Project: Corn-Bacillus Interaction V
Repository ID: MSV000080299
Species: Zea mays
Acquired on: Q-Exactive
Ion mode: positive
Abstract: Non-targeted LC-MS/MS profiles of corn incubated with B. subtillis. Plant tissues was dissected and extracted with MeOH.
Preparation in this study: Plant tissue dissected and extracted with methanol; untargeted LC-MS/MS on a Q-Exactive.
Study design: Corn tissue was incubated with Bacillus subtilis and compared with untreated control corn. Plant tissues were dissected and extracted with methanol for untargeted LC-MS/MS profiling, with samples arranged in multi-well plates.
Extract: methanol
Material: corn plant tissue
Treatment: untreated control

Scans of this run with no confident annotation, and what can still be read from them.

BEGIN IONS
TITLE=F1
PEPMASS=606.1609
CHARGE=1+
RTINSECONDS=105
445.1109 8
444.1069 29 C17H22N3O9S+
426.0960 9 C17H20N3O8S+
380.0914 15
316.0679 4
315.0640 27
297.0589 9
227.0205 12
226.0171 100 C9H8NO4S+
225.9964 5
210.0254 5 C5H8NO8+
208.0064 9 C9H6NO3S+
180.0318 9
170.0272 10 C7H8NO2S+
END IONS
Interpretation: Best ion formula, uncertain: C23H32N3O14S+. (p = 0.72)

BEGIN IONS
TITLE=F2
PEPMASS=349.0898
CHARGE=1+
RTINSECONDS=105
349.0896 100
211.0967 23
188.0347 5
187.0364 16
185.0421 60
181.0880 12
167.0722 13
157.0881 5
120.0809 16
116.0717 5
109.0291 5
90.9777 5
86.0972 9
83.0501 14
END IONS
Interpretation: Neutral losses: C6H10O5 to 187.0364. By mass alone: 120.0809 C8H10N+, 116.0717 C5H10NO2+, 109.0291 C6H5O2+, 86.0972 C5H12N+, 83.0501 C5H7O+. Possible markers: 120.0809 (phenylalanine immonium), 86.0972 (leucine or isoleucine immonium).

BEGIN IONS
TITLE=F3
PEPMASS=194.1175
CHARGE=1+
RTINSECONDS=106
194.1175 100 C11H16NO2+ precursor
178.0499 46
166.0499 12
161.0597 10
150.0551 32 C8H8NO2+
136.0476 5
135.0440 56 C8H7O2+
134.1045 10
133.1012 43 C10H13+
133.0648 5 C9H9O+
113.9637 8
107.0492 5 C7H7O+
105.0699 10 C8H9+
91.0543 6 C7H7+
END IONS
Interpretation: Best ion formula, uncertain: C11H16NO2+. (p = 0.78)

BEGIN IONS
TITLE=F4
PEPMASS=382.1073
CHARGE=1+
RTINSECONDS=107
382.1119 12
340.1297 8
319.0797 7
253.0681 16
237.0417 8
236.0377 58 C11H10NO3S+
222.0764 13 C11H12NO4+
190.0323 11 C10H8NOS+
176.0706 29 C10H10NO2+
165.0204 10
164.0166 100 C8H6NOS+
130.0668 7
130.0505 10 C5H8NO3+
84.0445 15 C4H6NO+
END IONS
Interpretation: Best ion formula, uncertain: C16H20N3O6S+. (p = 0.50)

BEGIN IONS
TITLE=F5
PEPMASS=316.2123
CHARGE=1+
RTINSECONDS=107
316.2116 50 C16H30NO5+ precursor
201.1234 19
173.1286 89
159.1131 10
128.1071 5 C7H14NO+
123.1169 20 C9H15+
116.0708 6 C5H10NO2+
115.0390 4 C5H7O3+
103.0947 6
102.0914 100 C5H12NO+
87.0554 8
86.0966 26 C5H12N+
84.0810 5 C5H10N+
81.0701 7 C6H9+
END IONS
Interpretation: Best ion formula, uncertain: C16H30NO5+. A better scan would help confirm this. (p = 0.86)

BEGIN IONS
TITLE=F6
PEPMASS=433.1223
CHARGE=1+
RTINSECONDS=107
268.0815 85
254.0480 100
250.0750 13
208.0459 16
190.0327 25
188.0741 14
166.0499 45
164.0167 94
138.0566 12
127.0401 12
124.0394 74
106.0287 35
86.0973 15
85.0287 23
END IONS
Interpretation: By mass alone: 127.0401 C6H7O3+, 86.0973 C5H12N+, 85.0287 C4H5O2+.

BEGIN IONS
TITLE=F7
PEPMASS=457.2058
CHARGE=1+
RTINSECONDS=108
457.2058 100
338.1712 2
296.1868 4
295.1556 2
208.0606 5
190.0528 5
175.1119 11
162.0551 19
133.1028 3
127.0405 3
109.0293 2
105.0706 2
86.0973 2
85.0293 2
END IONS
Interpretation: By mass alone: 109.0293 C6H5O2+, 105.0706 C8H9+, 86.0973 C5H12N+, 85.0293 C4H5O2+.

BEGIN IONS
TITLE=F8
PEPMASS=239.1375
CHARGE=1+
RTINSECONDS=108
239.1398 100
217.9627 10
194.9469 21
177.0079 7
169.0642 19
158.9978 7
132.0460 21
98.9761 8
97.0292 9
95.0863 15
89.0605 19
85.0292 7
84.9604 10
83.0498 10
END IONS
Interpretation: By mass alone: 95.0863 C7H11+, 89.0605 C4H9O2+, 85.0292 C4H5O2+, 83.0498 C5H7O+. Possible markers: 89.0605 (polyethylene glycol unit).

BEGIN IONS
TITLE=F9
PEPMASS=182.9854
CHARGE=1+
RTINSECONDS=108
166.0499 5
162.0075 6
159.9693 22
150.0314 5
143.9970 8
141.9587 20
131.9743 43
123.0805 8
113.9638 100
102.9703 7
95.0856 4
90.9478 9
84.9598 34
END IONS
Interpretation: Reads as inorganic or metal-containing ion. (p = 0.80)

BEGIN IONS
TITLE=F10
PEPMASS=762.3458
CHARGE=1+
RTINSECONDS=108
762.3448 28 C37H52N3O14+ precursor
600.2912 6 C31H42N3O9+
454.2549 6 C22H36N3O7+
436.2444 4 C22H34N3O6+
366.1544 4 C18H24NO7+
274.1913 5 C16H24N3O+
205.1054 5
204.1021 34 C12H14NO2+
203.1177 4 C12H15N2O+
148.0474 10
147.0441 100 C9H7O2+
119.0492 6 C8H7O+
END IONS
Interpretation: C37H52N3O14+; most likely C37H51N3O14 as [M+H]+. No structure assigned. (p = 0.86).
Possible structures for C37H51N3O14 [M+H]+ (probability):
- O=C(C=Cc1ccc(OC2OC(CO)C(O)C(O)C2O)cc1)NCCCCNCCCNC(=O)C=Cc1ccc(OC2OC(CO)C(O)C(O)C2O)cc1 (in silico) 0.13
- other 0.87

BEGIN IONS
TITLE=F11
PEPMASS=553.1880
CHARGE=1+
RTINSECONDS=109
213.0587 6
212.0554 44 C9H10NO5+
195.0483 11
194.0449 100 C9H8NO4+
167.0535 8
166.0500 81 C8H8NO3+
145.0497 6 C6H9O4+
127.0389 4 C6H7O3+
85.0285 9 C4H5O2+
END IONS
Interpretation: [M+NH4]+ of C21H29NO15; a weak lead is DIBOA dihexose, COc1ccc2c(c1)OC(OC1OC(CO)C(O)C(OC3OC(CO)C(O)C(O)C3O)C1O)C(=O)N2O or something close to it. Likely class: Benzoxazines. (p = 0.53).
Possible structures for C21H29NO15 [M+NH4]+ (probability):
- DIBOA dihexose, COc1ccc2c(c1)OC(OC1OC(CO)C(O)C(OC3OC(CO)C(O)C(O)C3O)C1O)C(=O)N2O 0.26
- COc1ccc2c(c1)OC(OC1OC(CO)C(O)C(O)C1O)C(=O)N2OC1OC(CO)C(O)C(O)C1O 0.13
- COc1ccc2c(c1)OC(OC1OC(COC3OC(CO)C(O)C(O)C3O)C(O)C(O)C1O)C(=O)N2O (in silico) 0.05
- COc1ccc2c(c1)OC(OC1OC(CO)C(OC3OC(CO)C(O)C(O)C3O)C(O)C1O)C(=O)N2O (in silico) 0.03
- DIMBOA + O-Hex-Hex, COc1ccc2c(c1)OC(OC1OC(CO)C(O)C(O)C1OC1OC(CO)C(O)C(O)C1O)C(=O)N2O (in silico) 0.03
- other 0.50

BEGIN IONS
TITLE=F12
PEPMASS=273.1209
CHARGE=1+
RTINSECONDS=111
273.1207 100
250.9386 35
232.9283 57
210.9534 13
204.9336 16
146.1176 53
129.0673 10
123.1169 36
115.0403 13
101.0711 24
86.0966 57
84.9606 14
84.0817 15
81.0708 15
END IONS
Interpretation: By mass alone: 123.1169 C9H15+, 101.0711 C4H9N2O+, 86.0966 C5H12N+, 84.0817 C5H10N+, 81.0708 C6H9+. Possible markers: 86.0966 (leucine or isoleucine immonium), 84.0817 (lysine or pipecolate immonium).

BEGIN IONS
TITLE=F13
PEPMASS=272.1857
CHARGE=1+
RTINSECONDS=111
272.1854 100 C14H26NO4+ precursor
250.9386 16
232.9281 23
192.9135 5
176.9412 5
146.1176 23 C7H16NO2+
140.1432 7 C9H18N+
123.1168 29 C9H15+
115.0392 7 C5H7O3+
101.0710 11
86.0966 21 C5H12N+
84.9598 10
84.0809 9 C5H10N+
81.0701 9 C6H9+
END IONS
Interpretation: Best ion formula, uncertain: C14H26NO4+. (p = 0.71).
Possible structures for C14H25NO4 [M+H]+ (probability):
- CC1(C)CC(OC(=O)CCCC(=O)O)CC(C)(C)N1 0.23
- COC(=O)CCC(=O)OC1CC(C)(C)NC(C)(C)C1 0.04
- other 0.73

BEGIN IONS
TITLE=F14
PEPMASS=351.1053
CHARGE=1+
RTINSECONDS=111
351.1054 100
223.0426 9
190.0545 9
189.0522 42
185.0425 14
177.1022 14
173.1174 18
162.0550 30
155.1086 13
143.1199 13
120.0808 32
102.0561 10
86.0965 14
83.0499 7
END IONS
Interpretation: Neutral losses: C6H10O5 to 189.0522. By mass alone: 120.0808 C8H10N+, 86.0965 C5H12N+, 83.0499 C5H7O+. Possible markers: 120.0808 (phenylalanine immonium), 86.0965 (leucine or isoleucine immonium).

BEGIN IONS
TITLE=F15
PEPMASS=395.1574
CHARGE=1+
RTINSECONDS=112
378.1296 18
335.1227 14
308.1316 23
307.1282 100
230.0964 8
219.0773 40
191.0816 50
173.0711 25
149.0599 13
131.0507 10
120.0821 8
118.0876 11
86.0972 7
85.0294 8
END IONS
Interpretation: Neutral losses: NH3 to 378.1296. By mass alone: 86.0972 C5H12N+, 85.0294 C4H5O2+.
